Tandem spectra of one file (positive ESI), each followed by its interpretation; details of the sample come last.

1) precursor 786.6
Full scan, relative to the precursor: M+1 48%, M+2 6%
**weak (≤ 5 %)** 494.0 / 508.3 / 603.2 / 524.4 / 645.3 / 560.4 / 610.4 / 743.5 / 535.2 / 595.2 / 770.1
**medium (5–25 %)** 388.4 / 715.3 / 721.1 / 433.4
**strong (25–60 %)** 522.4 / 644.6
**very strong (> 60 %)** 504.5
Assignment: Best ion formula, uncertain: C44H85NO8P+. A better scan would help confirm this. It comes off at 48.7 min. Energy setting: 35.

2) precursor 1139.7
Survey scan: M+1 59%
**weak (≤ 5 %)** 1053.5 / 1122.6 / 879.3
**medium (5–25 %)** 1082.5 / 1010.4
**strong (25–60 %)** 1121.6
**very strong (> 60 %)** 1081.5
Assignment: Best ion formula, uncertain: C60H92KN8O11+. Another ion of the same compound would help confirm this. It comes off at 48.8 min. Energy setting: 35.

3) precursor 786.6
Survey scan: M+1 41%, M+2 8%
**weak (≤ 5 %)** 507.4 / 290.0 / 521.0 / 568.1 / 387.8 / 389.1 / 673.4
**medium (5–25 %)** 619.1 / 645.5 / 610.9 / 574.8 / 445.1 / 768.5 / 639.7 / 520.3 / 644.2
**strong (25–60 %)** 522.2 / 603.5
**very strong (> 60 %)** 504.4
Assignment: Best ion formula, uncertain: C44H85NO8P+. It comes off at 48.5 min. Energy setting: 35.

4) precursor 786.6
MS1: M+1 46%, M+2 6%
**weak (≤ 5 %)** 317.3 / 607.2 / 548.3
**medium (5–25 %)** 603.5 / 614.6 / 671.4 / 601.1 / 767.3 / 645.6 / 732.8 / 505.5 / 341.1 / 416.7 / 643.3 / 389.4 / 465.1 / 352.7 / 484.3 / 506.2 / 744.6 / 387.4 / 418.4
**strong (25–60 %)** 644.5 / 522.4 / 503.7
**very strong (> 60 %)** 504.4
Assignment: Best ion formula, uncertain: C44H85NO8P+. A better scan would help confirm this. It comes off at 48.7 min. Energy setting: 35.

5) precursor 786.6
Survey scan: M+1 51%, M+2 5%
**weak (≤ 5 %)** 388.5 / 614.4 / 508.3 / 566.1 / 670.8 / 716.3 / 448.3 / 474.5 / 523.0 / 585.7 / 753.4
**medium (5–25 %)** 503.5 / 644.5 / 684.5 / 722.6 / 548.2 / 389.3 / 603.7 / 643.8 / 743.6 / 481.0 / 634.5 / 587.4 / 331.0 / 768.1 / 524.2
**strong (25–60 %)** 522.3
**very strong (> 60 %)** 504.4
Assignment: Best ion formula, uncertain: C44H85NO8P+. A better scan would help confirm this. It comes off at 48.8 min. Energy setting: 35.

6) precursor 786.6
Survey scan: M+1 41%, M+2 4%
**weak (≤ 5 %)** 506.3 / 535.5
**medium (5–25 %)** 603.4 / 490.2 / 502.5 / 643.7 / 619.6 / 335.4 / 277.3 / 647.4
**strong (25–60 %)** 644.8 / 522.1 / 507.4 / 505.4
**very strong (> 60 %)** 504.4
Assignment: Best ion formula, uncertain: C44H85NO8P+. A better scan would help confirm this. It comes off at 48.7 min. Energy setting: 35.

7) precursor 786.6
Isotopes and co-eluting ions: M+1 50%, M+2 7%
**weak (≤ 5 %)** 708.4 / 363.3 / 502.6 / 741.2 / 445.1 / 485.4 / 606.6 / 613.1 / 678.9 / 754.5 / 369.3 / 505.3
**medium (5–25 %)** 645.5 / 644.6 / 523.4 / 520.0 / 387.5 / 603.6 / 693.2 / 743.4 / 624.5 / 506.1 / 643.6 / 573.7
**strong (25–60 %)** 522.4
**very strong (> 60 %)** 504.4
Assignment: Best ion formula, uncertain: C44H85NO8P+. It comes off at 47.9 min. Energy setting: 35.

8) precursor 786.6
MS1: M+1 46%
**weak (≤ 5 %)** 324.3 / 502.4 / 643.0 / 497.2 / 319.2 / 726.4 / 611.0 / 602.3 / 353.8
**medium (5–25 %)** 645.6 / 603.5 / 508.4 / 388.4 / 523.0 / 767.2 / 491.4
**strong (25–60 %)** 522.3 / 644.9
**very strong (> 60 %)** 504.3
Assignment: Best ion formula, uncertain: C44H85NO8P+. It comes off at 48.2 min. Energy setting: 35.

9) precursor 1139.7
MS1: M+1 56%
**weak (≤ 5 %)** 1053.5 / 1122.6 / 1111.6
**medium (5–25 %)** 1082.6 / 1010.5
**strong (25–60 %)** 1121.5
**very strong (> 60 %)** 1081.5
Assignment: Best ion formula, uncertain: C60H92KN8O11+. Another ion of the same compound would help confirm this. It comes off at 48.7 min. Energy setting: 35.

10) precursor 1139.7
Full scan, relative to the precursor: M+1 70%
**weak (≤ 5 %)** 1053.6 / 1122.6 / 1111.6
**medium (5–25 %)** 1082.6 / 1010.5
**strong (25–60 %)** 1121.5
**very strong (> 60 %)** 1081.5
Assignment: Best ion formula, uncertain: C60H92KN8O11+. Another ion of the same compound would help confirm this. It comes off at 47.5 min. Energy setting: 35.

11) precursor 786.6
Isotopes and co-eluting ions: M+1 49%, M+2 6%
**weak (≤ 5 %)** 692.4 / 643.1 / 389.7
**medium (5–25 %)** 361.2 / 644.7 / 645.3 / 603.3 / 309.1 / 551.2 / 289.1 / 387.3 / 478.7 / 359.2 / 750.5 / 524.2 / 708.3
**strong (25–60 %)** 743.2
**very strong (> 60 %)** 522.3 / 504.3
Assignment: Best ion formula, uncertain: C44H85NO8P+. It comes off at 48.0 min. Energy setting: 35.

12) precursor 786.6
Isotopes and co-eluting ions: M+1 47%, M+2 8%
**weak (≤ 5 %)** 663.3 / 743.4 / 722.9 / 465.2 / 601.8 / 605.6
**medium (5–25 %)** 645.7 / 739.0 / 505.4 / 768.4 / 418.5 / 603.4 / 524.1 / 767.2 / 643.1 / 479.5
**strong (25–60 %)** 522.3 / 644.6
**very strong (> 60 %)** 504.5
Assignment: Best ion formula, uncertain: C44H85NO8P+. It comes off at 47.8 min. Energy setting: 35.

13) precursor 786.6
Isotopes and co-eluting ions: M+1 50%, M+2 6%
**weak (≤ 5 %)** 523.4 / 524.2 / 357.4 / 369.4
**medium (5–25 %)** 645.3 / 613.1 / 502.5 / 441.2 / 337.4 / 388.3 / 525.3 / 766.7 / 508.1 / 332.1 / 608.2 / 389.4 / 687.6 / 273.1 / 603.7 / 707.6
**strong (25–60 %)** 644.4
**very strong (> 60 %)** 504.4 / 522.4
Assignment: Best ion formula, uncertain: C44H85NO8P+. It comes off at 47.6 min. Energy setting: 35.

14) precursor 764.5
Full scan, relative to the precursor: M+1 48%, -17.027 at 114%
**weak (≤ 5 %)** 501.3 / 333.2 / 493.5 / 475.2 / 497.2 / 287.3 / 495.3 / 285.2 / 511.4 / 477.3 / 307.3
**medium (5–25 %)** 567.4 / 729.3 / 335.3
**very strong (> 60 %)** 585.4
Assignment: Best ion formula, uncertain: C43H74NO10+. It comes off at 48.3 min. Energy setting: 35.

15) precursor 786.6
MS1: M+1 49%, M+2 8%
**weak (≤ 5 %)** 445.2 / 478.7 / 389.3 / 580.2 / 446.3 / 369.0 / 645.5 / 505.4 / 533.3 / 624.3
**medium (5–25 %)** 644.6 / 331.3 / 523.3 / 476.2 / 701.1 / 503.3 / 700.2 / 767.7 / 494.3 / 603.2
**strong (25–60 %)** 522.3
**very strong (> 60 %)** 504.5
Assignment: Best ion formula, uncertain: C44H85NO8P+. It comes off at 47.3 min. Energy setting: 35.

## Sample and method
Source given for the study: Spinacia oleracea
Acquired on: LTQ-FT (Thermo Fisher Scientific)
Sample: cultivar: Nihon; organism: Spinacia oleracea; tissue: leaf
Repository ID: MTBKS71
